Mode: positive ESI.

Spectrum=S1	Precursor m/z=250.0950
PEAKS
[104.0521,9%]
[120.0399,9%]
[133.0288,10%]
[136.0632,100%] <C7H8N2O+•>
[137.0680,8%]
[146.0591,8%]
[151.0736,9%]
[158.0276,10%]
[179.0007,8%]
[182.0776,7%]
[220.0527,9%]
[231.0718,13%]
[232.0870,17%]
[250.0923,71%] <precursor>
ID: Ion C10H12N5O3+, likely [M+H]+ of C10H11N5O3; structure open. A better scan would help confirm this. Retention 1.0 min.

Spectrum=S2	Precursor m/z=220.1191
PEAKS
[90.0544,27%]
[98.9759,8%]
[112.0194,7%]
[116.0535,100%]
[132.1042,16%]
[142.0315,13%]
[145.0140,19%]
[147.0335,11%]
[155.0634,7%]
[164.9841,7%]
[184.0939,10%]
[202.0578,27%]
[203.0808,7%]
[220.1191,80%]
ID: Ion formula C9H18NO5+; adduct and structure open. A better scan would help confirm this. Retention 1.0 min.

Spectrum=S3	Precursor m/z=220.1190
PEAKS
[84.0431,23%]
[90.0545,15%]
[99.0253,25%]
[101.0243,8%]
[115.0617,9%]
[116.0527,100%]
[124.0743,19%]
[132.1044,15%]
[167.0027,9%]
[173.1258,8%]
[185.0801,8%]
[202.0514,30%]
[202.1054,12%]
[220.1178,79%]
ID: Best ion formula, uncertain: C9H18NO5+. A better scan would help confirm this. Retention 1.0 min.

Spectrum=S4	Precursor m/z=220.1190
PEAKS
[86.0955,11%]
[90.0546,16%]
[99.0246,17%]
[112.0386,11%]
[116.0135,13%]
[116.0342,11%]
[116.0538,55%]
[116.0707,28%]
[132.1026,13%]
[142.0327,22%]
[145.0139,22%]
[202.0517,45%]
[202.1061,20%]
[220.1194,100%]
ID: Best ion formula, uncertain: C9H18NO5+. A better scan would help confirm this. Retention 1.0 min.

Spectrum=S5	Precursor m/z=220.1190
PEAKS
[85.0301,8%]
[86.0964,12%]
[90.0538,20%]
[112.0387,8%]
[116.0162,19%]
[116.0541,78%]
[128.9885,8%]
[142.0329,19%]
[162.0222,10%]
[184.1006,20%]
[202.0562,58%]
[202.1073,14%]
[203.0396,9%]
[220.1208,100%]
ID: Mass differences fit H2O to 202.1073. Fragments with one fitting formula: 86.0964 C5H12N+. No formula scored well. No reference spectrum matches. Retention 1.1 min.

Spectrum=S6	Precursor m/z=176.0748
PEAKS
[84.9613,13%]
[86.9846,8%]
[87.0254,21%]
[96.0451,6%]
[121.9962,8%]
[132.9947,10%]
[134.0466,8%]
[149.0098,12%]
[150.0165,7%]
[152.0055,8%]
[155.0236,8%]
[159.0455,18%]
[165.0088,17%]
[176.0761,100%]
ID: No formula scored well. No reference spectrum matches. Retention 1.1 min.

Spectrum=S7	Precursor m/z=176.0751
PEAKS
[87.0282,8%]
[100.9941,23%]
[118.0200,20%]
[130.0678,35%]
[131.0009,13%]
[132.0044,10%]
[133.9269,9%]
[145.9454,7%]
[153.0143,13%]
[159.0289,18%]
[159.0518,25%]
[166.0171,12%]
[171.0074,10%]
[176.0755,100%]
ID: Best ion formula, uncertain: C7H14NO2S+. A better scan would help confirm this. Retention 1.1 min.

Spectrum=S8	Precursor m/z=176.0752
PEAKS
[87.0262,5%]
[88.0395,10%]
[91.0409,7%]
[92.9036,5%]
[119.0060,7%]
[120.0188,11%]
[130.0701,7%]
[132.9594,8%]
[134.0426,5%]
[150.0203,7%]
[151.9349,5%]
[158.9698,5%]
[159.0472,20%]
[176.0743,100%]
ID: Best ion formula, uncertain: C7H14NO2S+. A better scan would help confirm this. Retention 1.1 min.

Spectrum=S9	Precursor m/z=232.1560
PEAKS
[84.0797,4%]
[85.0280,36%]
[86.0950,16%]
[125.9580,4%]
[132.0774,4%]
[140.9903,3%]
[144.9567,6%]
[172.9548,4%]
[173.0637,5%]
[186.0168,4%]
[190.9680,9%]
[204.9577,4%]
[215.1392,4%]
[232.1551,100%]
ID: Best ion formula, uncertain: C11H22NO4+. Retention 1.1 min.

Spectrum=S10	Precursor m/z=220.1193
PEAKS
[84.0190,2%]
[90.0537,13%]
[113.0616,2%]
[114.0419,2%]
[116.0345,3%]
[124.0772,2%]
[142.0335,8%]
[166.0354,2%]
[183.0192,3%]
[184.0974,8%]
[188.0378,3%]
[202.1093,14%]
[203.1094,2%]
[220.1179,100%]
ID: Ion formula C9H18NO5+; adduct and structure open. A better scan would help confirm this. Retention 1.2 min.

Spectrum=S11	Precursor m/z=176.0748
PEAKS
[87.0255,27%] <C4H7S+ loss of C3H7NO2>
[88.0364,3%]
[125.0046,7%]
[128.9852,5%]
[130.0696,8%] <C6H12NS+ loss of CH2O2>
[137.0323,6%]
[141.0123,3%]
[141.0295,4%]
[149.0314,4%]
[153.9573,4%]
[158.0724,5%]
[159.0240,3%]
[159.0472,41%] <C7H11O2S+ loss of NH3>
[176.0745,100%] <precursor>
ID: Ion C7H14NO2S+, likely [M+H]+ of C7H13NO2S; structure open. Retention 1.2 min.

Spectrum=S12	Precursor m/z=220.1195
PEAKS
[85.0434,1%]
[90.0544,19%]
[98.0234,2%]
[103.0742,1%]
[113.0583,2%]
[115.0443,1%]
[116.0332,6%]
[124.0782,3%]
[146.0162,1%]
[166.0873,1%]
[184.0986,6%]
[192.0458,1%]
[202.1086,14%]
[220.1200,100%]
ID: Mass differences fit H2O to 202.1086, 2 H2O to 184.0986. Ranked ion formulas (unconfirmed): C9H18NO5+ 0.77. Top candidate: [M+H]+ of C9H17NO5. Under C9H18NO5+: fragments: 202.1086 C9H16NO4+, 166.0873 C9H12NO2+, 116.0332 C4H6NO3+, 103.0742 C5H11O2+, 98.0234 C4H4NO2+, 90.0544 C3H8NO2+. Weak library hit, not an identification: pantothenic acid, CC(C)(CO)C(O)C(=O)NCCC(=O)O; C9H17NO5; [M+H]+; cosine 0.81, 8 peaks. Retention 1.2 min.

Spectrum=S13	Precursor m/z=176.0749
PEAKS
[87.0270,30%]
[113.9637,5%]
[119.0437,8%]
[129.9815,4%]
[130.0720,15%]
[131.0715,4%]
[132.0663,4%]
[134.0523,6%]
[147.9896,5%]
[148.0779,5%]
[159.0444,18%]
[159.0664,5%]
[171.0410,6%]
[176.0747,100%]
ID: Ion C7H14NO2S+, likely [M+H]+ of C7H13NO2S; structure open. Retention 1.2 min.

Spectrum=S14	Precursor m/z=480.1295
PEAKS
[129.1043,11%]
[130.0506,10%] <C5H8NO3+>
[145.0603,13%] <C5H9N2O3+>
[162.0228,13%] <C5H8NO3S+>
[179.0484,10%]
[184.0070,33%] <C7H6NO3S+>
[202.0147,14%]
[259.0401,18%]
[287.0348,12%]
[305.0458,90%]
[306.0465,10%]
[351.0854,13%] <C12H19N2O8S+>
[405.0984,22%] <C15H21N2O9S+ loss of C2H5NO2>
[480.1273,100%] <precursor>
ID: Ion C17H26N3O11S+, likely [M+H]+ of C17H25N3O11S; structure open. Retention 1.3 min.

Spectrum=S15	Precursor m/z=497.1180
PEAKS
[119.0371,6%]
[130.0497,8%] <C5H8NO3+>
[136.0623,100%]
[137.0653,9%]
[177.0336,17%]
[231.0449,6%]
[288.0692,6%]
[293.1007,8%]
[348.0728,33%]
[428.0390,51%]
[429.0438,7%]
[437.1540,16%]
[464.1251,7%]
[497.1191,69%] <precursor>
ID: Best ion formula, uncertain: C18H22N6O9P+. A better scan would help confirm this. Retention 1.4 min.
Structure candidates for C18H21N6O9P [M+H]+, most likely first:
2-Amino-3-hydroxy-4-methylbenzoyl-AMP, Cc1ccc(C(=O)OP(=O)(O)OCC2OC(n3cnc4c(N)ncnc43)C(O)C2O)c(N)c1O 27%
Cc1ncc(COP(=O)(O)OC2C(CO)OC(n3cnc4c(N)ncnc43)C2O)c(C=O)c1O 4%
not listed 69%

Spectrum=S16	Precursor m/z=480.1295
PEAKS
[145.0603,27%] <C5H9N2O3+>
[174.0241,11%] <C2H8NO8+>
[184.0059,65%] <C7H6NO3S+>
[202.0168,21%] <C7H8NO4S+>
[203.0531,21%] <C12H11OS+>
[212.0015,21%] <C8H6NO4S+>
[287.0371,25%]
[305.0438,47%] <C10H13N2O7S+>
[306.0476,10%]
[308.0962,12%]
[351.0859,12%] <C12H19N2O8S+>
[405.0948,18%] <C15H21N2O9S+ loss of C2H5NO2>
[478.2422,12%]
[480.1293,100%] <precursor>
ID: Ion C17H26N3O11S+, likely [M+H]+ of C17H25N3O11S; structure open. Likely class: Carboxylic acids and derivatives. A better scan would help confirm this. Retention 1.4 min.

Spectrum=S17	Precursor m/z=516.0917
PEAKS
[136.0633,100%]
[137.0651,15%]
[146.0608,6%]
[188.0703,11%]
[205.0995,11%] <C9H18O3P+>
[240.1368,6%]
[348.0676,6%]
[415.0712,10%]
[428.0385,8%] <C10H16N5O10P2+ loss of C4H8O2>
[502.0688,7%]
[512.2520,7%]
[513.7568,6%]
[514.2609,17%]
[516.0914,93%] <precursor>
ID: Best ion formula, uncertain: C14H24N5O12P2+. Retention 1.4 min.
Structure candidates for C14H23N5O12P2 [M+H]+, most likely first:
COC(CO)COP(=O)(O)OP(=O)(O)OCC1OC(n2cnc3c(N)ncnc32)C(O)C1O 38%
CC(O)C(O)COP(=O)(O)OP(=O)(O)OCC1OC(n2cnc3c(N)ncnc32)C(O)C1O 13%
not listed 49%

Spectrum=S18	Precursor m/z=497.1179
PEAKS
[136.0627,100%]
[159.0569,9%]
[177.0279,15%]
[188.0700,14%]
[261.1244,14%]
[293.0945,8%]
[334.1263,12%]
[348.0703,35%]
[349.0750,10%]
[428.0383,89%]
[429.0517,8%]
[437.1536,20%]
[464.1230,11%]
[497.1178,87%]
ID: Ion C18H22N6O9P+, likely [M+H]+ of C18H21N6O9P; structure open. Likely class: Purine nucleotides. Retention 1.4 min.
Structure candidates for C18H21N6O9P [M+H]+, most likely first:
2-Amino-3-hydroxy-4-methylbenzoyl-AMP, Cc1ccc(C(=O)OP(=O)(O)OCC2OC(n3cnc4c(N)ncnc43)C(O)C2O)c(N)c1O 43%
Cc1ncc(COP(=O)(O)OC2C(CO)OC(n3cnc4c(N)ncnc43)C2O)c(C=O)c1O 6%
not listed 51%

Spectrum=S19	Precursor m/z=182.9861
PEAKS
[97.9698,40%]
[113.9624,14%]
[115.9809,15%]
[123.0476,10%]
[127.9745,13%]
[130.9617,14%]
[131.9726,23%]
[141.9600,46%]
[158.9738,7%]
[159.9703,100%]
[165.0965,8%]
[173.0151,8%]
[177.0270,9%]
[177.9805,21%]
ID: Likely inorganic or metal-containing ion. Retention 1.4 min.

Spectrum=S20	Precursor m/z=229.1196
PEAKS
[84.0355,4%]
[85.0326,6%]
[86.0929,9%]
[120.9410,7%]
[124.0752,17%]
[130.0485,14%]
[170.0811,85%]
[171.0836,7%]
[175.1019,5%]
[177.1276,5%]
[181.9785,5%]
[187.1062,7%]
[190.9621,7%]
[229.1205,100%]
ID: Ranked ion formulas (unconfirmed): C10H17N2O4+ 0.16. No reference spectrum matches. Retention 1.4 min.

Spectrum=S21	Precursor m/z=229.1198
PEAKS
[86.0977,4%]
[100.0755,5%] <C5H10NO+>
[118.0859,4%] <C5H12NO2+>
[124.0752,8%] <C7H10NO+>
[130.0510,13%] <C5H8NO3+ loss of C5H9NO>
[142.0871,4%] <C7H12NO2+ loss of C3H5NO2>
[170.0817,71%] <C8H12NO3+ loss of C2H5NO>
[171.0854,7%]
[183.0745,4%]
[183.1164,4%]
[187.1127,4%]
[195.1184,4%]
[204.9665,3%]
[229.1201,100%] <precursor>
ID: Ion C10H17N2O4+, likely [M+H]+ of C10H16N2O4; structure open. A better scan would help confirm this. Retention 1.4 min.

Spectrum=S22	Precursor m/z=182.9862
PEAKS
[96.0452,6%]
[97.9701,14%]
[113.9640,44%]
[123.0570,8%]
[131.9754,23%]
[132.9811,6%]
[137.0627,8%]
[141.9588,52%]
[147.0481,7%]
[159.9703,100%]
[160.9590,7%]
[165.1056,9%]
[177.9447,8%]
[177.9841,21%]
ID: Likely inorganic or metal-containing ion. Retention 1.4 min.

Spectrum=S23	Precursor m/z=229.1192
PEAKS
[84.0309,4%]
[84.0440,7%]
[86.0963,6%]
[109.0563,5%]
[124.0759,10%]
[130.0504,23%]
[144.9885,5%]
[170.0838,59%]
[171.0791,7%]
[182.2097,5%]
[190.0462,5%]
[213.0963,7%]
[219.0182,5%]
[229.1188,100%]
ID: Ion formula C10H17N2O4+; adduct and structure open. A better scan would help confirm this. Retention 1.4 min.

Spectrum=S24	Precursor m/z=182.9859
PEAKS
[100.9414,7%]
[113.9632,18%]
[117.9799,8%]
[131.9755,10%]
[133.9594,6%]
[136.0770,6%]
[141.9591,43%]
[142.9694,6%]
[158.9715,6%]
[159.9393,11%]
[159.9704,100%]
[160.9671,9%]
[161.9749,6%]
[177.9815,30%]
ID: Likely inorganic or metal-containing ion. Retention 1.4 min.

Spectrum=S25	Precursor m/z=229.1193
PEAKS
[95.0046,4%]
[100.0756,14%] <C5H10NO+>
[124.0743,9%]
[130.0515,14%] <C8H6N2+•>
[142.0854,12%] <C7H12NO2+ loss of C3H5NO2>
[161.9618,4%]
[170.0813,100%] <C8H12NO3+ loss of C2H5NO>
[171.0865,4%]
[183.0780,5%]
[187.0770,4%]
[187.1087,7%] <C8H15N2O3+ loss of C2H2O>
[207.0045,5%]
[212.0985,17%]
[229.1190,88%] <precursor>
ID: Ion C10H17N2O4+, likely [M+H]+ of C10H16N2O4; structure open. Retention 1.5 min.

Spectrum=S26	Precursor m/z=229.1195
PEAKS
[84.0447,6%] <C4H6NO+>
[85.0501,4%]
[97.0856,4%]
[100.0720,6%]
[124.0688,4%]
[130.0500,28%] <C5H8NO3+ loss of C5H9NO>
[142.0852,12%] <C7H12NO2+ loss of C3H5NO2>
[170.0811,83%] <C8H12NO3+ loss of C2H5NO>
[171.0808,8%]
[182.0781,4%]
[187.1118,8%]
[207.0642,5%]
[212.0948,10%]
[229.1197,100%] <precursor>
ID: Best ion formula, uncertain: C10H17N2O4+. A better scan would help confirm this. Retention 1.5 min.

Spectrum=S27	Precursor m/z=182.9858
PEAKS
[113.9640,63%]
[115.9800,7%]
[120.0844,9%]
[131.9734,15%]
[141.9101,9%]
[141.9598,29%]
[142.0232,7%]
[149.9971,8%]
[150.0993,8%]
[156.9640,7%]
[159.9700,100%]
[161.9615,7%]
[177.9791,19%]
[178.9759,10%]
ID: Likely inorganic or metal-containing ion. Retention 1.5 min.

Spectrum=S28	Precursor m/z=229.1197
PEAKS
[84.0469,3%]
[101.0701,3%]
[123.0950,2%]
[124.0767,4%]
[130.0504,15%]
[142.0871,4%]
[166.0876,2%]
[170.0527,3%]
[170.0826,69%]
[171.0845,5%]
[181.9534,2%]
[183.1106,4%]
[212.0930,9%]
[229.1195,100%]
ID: Ion C10H17N2O4+, likely [M+H]+ of C10H16N2O4; structure open. Retention 1.5 min.

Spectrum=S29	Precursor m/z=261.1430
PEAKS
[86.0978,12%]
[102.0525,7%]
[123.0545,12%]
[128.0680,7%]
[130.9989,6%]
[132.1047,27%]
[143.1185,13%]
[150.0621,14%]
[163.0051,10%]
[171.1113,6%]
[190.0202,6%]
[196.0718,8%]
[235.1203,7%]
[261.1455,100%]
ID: Best ion formula, uncertain: C11H21N2O5+. A better scan would help confirm this. Retention 1.5 min.

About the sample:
Sample origin: Mus musculus
Acquired on: Bruker impact HD (Q-TOF)
Preparation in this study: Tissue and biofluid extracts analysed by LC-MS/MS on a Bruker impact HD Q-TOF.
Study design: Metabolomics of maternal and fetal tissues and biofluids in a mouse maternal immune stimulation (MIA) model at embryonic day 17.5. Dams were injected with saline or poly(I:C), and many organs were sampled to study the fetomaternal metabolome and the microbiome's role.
Material: maternal brain
Treatment: poly(I:C) (maternal immune stimulation)
Time: embryonic day 17.5
Project: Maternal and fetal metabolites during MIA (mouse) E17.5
